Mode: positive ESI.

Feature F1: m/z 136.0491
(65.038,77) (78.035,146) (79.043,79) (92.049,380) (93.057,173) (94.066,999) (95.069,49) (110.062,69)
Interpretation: Fragments with one fitting formula: 92.049 C6H6N+, 65.038 C5H5+. RT = 0.2 min

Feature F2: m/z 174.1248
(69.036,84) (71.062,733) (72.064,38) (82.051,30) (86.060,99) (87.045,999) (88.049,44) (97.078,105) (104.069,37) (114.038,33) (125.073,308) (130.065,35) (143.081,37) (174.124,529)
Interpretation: C7H16N3O2+; most likely C7H15N3O2 as [M+H]+. No structure assigned. A better scan would help confirm this. RT = 0.4 min.
Possible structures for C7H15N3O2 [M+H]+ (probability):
  4-[[amino(dimethylamino)methylidene]amino]butanoic acid, CN(C)C(N)=NCCCC(=O)O, p=12%
  none of these, p=88%

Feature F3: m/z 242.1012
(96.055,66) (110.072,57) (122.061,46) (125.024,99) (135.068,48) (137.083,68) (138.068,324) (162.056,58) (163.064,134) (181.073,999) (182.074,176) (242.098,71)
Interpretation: Likely pantothenic acid, CC(C)(CO)C(O)C(=O)NCCC(=O)O (C9H17NO5, [M+Na]+). Class: Organooxygen compounds. This ion alone may not settle the call. RT = 0.7 min

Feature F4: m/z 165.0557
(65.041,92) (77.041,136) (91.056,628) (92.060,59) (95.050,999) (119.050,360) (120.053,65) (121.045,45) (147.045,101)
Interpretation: Precursor loses H2O to 147.045, CH2O2 to 119.050, C2H2O3 to 91.056. Tentative composition C9H9O3+. This spectrum alone may not be enough to confirm it. RT = 1.1 min

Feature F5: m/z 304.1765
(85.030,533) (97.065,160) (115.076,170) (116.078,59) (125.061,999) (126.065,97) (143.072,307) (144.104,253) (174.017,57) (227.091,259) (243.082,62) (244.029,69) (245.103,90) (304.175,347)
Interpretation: Ion formula C14H26NO6+; adduct and structure open. A better scan would help confirm this. RT = 1.2 min

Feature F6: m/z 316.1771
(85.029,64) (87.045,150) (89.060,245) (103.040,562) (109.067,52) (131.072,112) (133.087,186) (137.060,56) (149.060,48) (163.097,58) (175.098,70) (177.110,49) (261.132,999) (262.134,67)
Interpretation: Ion formula C15H26NO6+; adduct and structure open. Class: Fatty Acyls. A better scan would help confirm this. RT = 2.3 min

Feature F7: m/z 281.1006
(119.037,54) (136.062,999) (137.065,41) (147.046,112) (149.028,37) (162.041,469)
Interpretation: [M+H]+ of C10H12N6O4; best candidate, uncertain: 3-hydroxy-2-(7H-purin-6-ylcarbamoylamino)butanoic acid, CC(O)C(NC(=O)Nc1ncnc2nc[nH]c12)C(=O)O. RT = 2.3 min.
Possible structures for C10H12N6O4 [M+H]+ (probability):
  3-hydroxy-2-(7H-purin-6-ylcarbamoylamino)butanoic acid, CC(O)C(NC(=O)Nc1ncnc2nc[nH]c12)C(=O)O, p=65%
  none of these, p=35%

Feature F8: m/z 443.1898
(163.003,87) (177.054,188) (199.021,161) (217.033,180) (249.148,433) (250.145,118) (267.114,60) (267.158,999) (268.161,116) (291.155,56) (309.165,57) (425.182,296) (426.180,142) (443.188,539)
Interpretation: Precursor loses C6H8O6 to 267.158. Formula candidates: C23H25F2N4O3+, score 0.12. RT = 2.5 min

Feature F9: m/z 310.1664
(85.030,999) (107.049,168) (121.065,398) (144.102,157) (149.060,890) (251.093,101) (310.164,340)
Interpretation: Precursor loses C3H9N to 251.093. Ion formula C16H24NO5+; adduct and structure open. RT = 2.5 min

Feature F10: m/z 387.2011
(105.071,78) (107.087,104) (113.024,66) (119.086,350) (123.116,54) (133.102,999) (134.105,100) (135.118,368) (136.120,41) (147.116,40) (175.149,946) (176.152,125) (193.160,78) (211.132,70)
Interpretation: Peaks explained: 175.149 C13H19+, 135.118 C10H15+, 133.102 C10H13+, 119.086 C9H11+. C19H31O8+; most likely C19H30O8 as [M+H]+. No structure assigned. RT = 2.6 min

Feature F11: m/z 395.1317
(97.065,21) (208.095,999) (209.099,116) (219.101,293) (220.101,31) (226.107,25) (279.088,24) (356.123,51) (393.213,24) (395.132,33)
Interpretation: Tentative composition C17H24NaO9+. A better scan would help confirm this. RT = 2.8 min

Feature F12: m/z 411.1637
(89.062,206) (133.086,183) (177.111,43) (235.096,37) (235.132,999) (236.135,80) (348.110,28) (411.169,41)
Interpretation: Precursor loses C6H8O6 to 235.132. Tentative composition C18H28NaO9+. A better scan would help confirm this. RT = 3.0 min

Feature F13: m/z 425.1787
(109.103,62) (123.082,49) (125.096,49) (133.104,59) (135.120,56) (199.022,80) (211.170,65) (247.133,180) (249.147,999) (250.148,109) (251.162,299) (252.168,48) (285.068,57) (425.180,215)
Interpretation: Precursor loses C6H8O6 to 249.147. Tentative composition C19H30NaO9+. This ion alone may not settle the call. RT = 3.1 min

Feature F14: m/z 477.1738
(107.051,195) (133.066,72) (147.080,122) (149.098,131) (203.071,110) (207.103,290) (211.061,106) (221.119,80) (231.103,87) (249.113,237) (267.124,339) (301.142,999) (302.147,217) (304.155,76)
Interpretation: Precursor loses C6H8O6 to 301.142. C22H30NaO10+; most likely C22H30O10 as [M+Na]+. No structure assigned. A better scan would help confirm this. RT = 3.4 min.
Possible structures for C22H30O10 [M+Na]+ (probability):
  alpha-CEHC glucuronide, Cc1c(C)c2c(c(C)c1OC1OC(C(=O)O)C(O)C(O)C1O)CCC(C)(CCC(=O)O)O2, p=24%
  none of these, p=76%

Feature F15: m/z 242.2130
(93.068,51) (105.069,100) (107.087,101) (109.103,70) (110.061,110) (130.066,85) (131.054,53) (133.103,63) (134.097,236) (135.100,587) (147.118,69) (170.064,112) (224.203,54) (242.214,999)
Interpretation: Fragments: 110.061 C6H8NO+, 109.103 C8H13+. Tentative composition C14H28NO2+. RT = 3.5 min

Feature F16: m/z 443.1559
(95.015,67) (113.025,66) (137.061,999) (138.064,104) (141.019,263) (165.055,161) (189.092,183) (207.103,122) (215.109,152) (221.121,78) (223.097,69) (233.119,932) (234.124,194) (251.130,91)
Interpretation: Peaks explained: 233.119 C14H17O3+, 137.061 C8H9O2+. Tentative composition C20H27O11+. RT = 3.5 min

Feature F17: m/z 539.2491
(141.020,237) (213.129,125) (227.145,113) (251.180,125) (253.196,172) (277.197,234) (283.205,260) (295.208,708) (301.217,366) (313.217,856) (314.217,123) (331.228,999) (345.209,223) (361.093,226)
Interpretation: No annotation. RT = 3.9 min

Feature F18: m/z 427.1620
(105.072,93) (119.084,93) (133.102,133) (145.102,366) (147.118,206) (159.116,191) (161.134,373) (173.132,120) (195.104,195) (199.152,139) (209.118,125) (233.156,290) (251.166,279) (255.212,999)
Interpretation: Tentative composition C20H27O10+. This ion alone may not settle the call. RT = 4.9 min

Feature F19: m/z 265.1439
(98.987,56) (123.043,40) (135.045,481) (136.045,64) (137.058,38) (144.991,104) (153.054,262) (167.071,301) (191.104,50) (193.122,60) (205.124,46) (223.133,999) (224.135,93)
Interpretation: Precursor loses C2H2O to 223.133. Formula candidates: C15H21O4+, score 0.24. RT = 6.2 min

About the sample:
Source: Homo sapiens
Acquired on: maXis
Study design: Pregnant participants took a probiotic supplement intended to promote a vaginal microbiome associated with lower risk of spontaneous preterm birth. Vaginal swabs, rectal swabs and urine were collected before and after supplementation and profiled by untargeted LC-MS/MS.
Treatment: after probiotic supplement
Method: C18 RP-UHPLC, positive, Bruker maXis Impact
Material: urine
Clinical group: pregnant
Dataset: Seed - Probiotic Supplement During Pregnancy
